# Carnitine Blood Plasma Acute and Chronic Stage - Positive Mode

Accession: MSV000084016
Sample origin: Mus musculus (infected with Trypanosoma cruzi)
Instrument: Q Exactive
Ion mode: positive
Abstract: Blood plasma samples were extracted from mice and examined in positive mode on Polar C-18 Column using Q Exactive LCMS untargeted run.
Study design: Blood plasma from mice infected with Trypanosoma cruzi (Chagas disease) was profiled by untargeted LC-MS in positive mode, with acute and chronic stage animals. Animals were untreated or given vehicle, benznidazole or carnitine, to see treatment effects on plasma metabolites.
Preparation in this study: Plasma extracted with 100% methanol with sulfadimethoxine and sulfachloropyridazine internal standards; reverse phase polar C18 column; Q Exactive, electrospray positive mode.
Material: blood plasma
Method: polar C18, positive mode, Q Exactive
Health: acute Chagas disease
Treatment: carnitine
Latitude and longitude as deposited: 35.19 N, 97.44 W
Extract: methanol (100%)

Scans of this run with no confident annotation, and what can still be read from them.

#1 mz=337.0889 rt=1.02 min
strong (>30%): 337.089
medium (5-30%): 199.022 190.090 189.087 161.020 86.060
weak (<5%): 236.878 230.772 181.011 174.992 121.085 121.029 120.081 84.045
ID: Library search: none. No confident formula. By mass alone: 120.081 C8H10N+, 86.060 C4H8NO+, 84.045 C4H6NO+.

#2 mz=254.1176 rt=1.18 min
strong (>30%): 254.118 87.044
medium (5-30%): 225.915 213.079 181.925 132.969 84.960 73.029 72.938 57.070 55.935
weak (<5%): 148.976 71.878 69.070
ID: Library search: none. Tentative formulas, best first: C16H16NO2+ 0.73. Top candidate: [M+H]+ of C16H15NO2. Under C16H16NO2+: assigned ions: 87.044 C4H7O2+, 73.029 C3H5O2+, 69.070 C5H9+, 57.070 C4H9+.

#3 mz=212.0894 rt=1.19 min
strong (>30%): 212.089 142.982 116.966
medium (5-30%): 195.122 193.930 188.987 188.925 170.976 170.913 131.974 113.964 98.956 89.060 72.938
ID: Composition C8H15NNaO4+; not identified further. Another ion of the same compound would help confirm this. Some main peaks are unassigned, so the spectrum may be mixed.

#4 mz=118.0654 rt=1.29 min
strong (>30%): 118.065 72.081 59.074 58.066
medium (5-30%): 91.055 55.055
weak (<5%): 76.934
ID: Composition C8H8N+; not identified further.

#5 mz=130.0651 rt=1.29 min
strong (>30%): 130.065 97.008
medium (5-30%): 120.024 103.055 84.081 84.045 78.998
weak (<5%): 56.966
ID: Composition C9H8N+; not identified further.

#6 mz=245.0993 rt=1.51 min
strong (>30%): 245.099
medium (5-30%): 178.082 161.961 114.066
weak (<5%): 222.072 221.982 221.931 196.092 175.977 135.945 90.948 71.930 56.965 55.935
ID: Composition C9H18NaO6+; not identified further. Another ion of the same compound would help confirm this.

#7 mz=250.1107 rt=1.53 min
strong (>30%): 233.084 [C10H17O4S+ (loss of NH3)] 208.943 203.938 137.060 [C8H9O2+] 109.065 [C7H9O+]
medium (5-30%): 250.111 [C10H20NO4S+ (precursor)] 232.075 226.954 226.923 224.927 185.928 173.081 [C8H13O4+ (loss of C2H7NS)] 155.070 [C8H11O3+ (loss of C2H9NOS)] 81.070 [C6H9+]
ID: C10H20NO4S+; most likely C10H16O4S as [M+NH4]+. No structure assigned.

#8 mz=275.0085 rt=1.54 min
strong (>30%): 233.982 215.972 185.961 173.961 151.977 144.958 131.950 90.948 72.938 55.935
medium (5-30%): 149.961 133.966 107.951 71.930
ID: Likely inorganic or metal-containing ion.

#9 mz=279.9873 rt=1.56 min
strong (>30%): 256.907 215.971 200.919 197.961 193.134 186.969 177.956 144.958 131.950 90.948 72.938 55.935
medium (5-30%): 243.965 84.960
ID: Likely inorganic or metal-containing ion.

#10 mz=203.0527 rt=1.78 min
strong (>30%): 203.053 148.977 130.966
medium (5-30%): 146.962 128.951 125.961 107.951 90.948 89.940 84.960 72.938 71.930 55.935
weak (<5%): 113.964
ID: Likely inorganic or metal-containing ion.

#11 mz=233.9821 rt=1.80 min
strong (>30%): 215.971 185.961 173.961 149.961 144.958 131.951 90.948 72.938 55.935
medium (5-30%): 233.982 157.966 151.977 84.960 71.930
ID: Likely inorganic or metal-containing ion.

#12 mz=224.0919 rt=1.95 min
strong (>30%): 107.049 [C7H7O+ hydroxybenzyl] 76.040 [C2H6NO2+]
medium (5-30%): 200.972 177.956 156.982 155.975 137.964 132.959 121.065 [C8H9O+ from *CCc1ccc(O)cc1] 114.948
weak (<5%): 177.980 176.981
ID: Likely 2-[3-(4-hydroxyphenyl)propanoylamino]acetic acid, O=C(O)CNC(=O)CCc1ccc(O)cc1 (C11H13NO4, [M+H]+).
Candidates for C11H13NO4 [M+H]+, with the chance of each: 2-[3-(4-hydroxyphenyl)propanoylamino]acetic acid, O=C(O)CNC(=O)CCc1ccc(O)cc1: 74% | something else: 26%

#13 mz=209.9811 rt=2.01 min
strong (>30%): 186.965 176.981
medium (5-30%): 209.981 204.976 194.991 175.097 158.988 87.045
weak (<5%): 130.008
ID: Likely inorganic or metal-containing ion.

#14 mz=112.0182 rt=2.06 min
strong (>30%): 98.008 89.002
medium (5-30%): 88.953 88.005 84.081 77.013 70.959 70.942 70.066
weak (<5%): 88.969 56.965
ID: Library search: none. No confident formula.

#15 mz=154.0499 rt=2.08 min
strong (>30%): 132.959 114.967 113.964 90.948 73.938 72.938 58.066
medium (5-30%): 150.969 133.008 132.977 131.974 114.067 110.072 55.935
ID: Ion formula probably C7H8NO3+. Some main peaks are unassigned, so the spectrum may be mixed.

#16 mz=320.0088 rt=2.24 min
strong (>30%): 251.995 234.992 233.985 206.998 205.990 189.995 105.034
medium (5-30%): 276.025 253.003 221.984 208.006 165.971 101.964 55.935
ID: Likely iron adduct ion: FeC12H12N2O5+.

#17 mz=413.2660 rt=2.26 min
strong (>30%): 413.266 [C24H38NaO4+ (precursor)] 105.034 [C7H5O+]
medium (5-30%): 301.140 292.998
weak (<5%): 325.062 268.830 205.991 203.823 118.066 91.054 [C7H7+]
ID: Ion formula probably C24H38NaO4+.

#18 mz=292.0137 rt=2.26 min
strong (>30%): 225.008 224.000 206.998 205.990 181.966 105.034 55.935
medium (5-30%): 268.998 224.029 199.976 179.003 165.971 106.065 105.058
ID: Likely iron adduct ion: FeC11H12N2O4+.

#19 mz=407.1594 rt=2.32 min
strong (>30%): 245.095 [C10H17N2O3S+] 145.061 [C5H9N2O3+]
medium (5-30%): 199.071 [C8H11N2O4+] 162.022 [C5H8NO3S+] 153.066 [C7H9N2O2+] 144.011 [C5H6NO2S+] 142.068 [C7H12NS+] 130.050 [C5H8NO3+] 116.017 [C4H6NOS+] 101.017 [C3H5N2S+] 84.045 [C4H6NO+] 70.029 [C3H4NO+] 69.993 [C2NO2+] 69.989
ID: Ion formula probably C15H27N4O7S+.

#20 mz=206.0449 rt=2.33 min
strong (>30%): 206.045 [C10H8NO4+ (precursor)] 178.050 [C9H8NO3+ (loss of CO)]
medium (5-30%): 132.044 [C8H6NO+ (loss of C2H2O3)]
ID: [M+H]+ of C10H7NO4; best candidate, uncertain: xanthurenic acid, O=C(O)c1cc(O)c2cccc(O)c2n1. Likely class: Quinolines and derivatives.
Candidates for C10H7NO4 [M+H]+, with the chance of each: xanthurenic acid, O=C(O)c1cc(O)c2cccc(O)c2n1: 66% | something else: 34%

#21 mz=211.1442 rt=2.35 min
strong (>30%): 211.144 [C11H19N2O2+ (precursor)] 205.927 187.917 148.977 148.112 [C10H14N+ (loss of CH5NO2)] 130.966 95.086 [C7H11+] 84.081 [C5H10N+] 82.066 [C5H8N+] 81.070 [C6H9+] 56.965
medium (5-30%): 121.065 [C8H9O+ (loss of C3H10N2O)] 84.960 57.071 [C4H9+]
ID: Ion formula probably C11H19N2O2+. Another ion of the same compound would help confirm this.

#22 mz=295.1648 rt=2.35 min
strong (>30%): 295.165 [C15H23N2O4+ (precursor)] 161.107 [C10H13N2+]
medium (5-30%): 166.086 [C9H12NO2+] 120.081 [C8H10N+]
weak (<5%): 84.045 [C4H6NO+]
ID: [M+H]+ of C15H22N2O4; probably H-Tyr-Leu-OH, CC(C)CC(NC(=O)C(N)Cc1ccc(O)cc1)C(=O)O or a near isomer. A better scan would help confirm this.
Candidates for C15H22N2O4 [M+H]+, with the chance of each: H-Tyr-Leu-OH, CC(C)CC(NC(=O)C(N)Cc1ccc(O)cc1)C(=O)O: 29% | H-Tyr-Ile-OH, CCC(C)C(NC(=O)C(N)Cc1ccc(O)cc1)C(=O)O: 7% | something else: 64%

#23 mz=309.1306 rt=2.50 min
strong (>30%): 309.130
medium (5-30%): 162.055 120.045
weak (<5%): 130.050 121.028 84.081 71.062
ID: Ion formula probably C14H22NaO6+. Another ion of the same compound would help confirm this.

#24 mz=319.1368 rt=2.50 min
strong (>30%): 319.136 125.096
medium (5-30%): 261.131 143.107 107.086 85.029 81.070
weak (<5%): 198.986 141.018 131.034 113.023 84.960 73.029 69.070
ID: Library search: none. Tentative formulas, best first: C18H23O3S+ 0.14. By mass alone: 113.023 C5H5O3+, 107.086 C8H11+, 85.029 C4H5O2+, 81.070 C6H9+, 73.029 C3H5O2+, 69.070 C5H9+.

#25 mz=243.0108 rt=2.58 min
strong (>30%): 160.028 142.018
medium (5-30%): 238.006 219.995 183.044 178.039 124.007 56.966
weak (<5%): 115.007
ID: Likely calcium adduct ion: CaC7H11N2O3S+.

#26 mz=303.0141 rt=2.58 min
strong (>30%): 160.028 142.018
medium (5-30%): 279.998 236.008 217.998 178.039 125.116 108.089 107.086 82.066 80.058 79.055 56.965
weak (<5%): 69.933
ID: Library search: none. No confident formula. By mass alone: 82.066 C5H8N+, 79.055 C6H7+.

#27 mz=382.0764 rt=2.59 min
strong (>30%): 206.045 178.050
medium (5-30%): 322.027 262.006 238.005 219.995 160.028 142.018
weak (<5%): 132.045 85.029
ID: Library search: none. No confident formula. Mass differences fit C6H8O6 to 206.045.

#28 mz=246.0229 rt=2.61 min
strong (>30%): 246.022 [C7H13NNaO3S2+ (precursor)] 85.029 [C4H5O2+]
medium (5-30%): 204.928 198.019 187.096 86.097 [C5H12N+] 61.011 [C2H5S+] 60.081 [C3H10N+]
ID: C7H13NNaO3S2+; most likely C7H13NO3S2 as [M+Na]+. No structure assigned. Another ion of the same compound would help confirm this.

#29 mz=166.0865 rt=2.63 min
strong (>30%): 120.081 [C8H10N+ phenylalanine immonium]
medium (5-30%): 166.086 [C9H12NO2+ (precursor)] 148.019 142.978 142.967 137.987 124.087 114.971 103.054 [C8H7+ (loss of CH5NO2)] 87.045 [C4H7O2+ (loss of C5H5N)] 84.960
weak (<5%): 108.045 [C6H6NO+ (loss of C3H6O)] 102.022 83.930
ID: Likely Phenylalanine, NC(Cc1ccccc1)C(=O)O (C9H11NO2, [M+H]+).
Candidates for C9H11NO2 [M+H]+, with the chance of each: Phenylalanine, NC(Cc1ccccc1)C(=O)O: 86% | something else: 14%
